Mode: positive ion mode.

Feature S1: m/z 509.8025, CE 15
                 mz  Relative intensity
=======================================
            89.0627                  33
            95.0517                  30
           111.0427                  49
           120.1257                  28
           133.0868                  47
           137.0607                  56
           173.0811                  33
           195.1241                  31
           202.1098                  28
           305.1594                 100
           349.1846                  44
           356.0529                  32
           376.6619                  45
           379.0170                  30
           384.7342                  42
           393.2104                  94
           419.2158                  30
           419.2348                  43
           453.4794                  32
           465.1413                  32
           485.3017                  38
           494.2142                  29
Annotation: Unassigned. The spectrum may be mixed. Retention 6.0 min.

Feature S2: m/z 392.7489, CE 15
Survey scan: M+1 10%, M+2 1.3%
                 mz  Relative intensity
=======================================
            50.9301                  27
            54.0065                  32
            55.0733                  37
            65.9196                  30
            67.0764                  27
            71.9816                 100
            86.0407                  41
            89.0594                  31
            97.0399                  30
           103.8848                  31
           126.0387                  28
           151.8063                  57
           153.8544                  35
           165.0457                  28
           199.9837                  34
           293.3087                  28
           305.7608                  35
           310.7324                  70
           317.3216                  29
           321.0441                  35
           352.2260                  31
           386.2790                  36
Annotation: Not annotated. Retention 6.1 min.

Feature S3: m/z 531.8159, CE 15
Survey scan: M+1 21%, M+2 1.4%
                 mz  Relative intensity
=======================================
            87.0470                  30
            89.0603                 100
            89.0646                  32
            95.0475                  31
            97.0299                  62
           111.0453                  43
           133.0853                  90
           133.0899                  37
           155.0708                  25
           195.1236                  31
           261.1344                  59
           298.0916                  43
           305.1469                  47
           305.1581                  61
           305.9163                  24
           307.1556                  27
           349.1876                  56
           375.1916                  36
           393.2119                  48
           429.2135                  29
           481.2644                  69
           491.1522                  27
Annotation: No confident match or formula. Retention 6.1 min.

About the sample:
Instrument: Waters SYNAPT G2-S
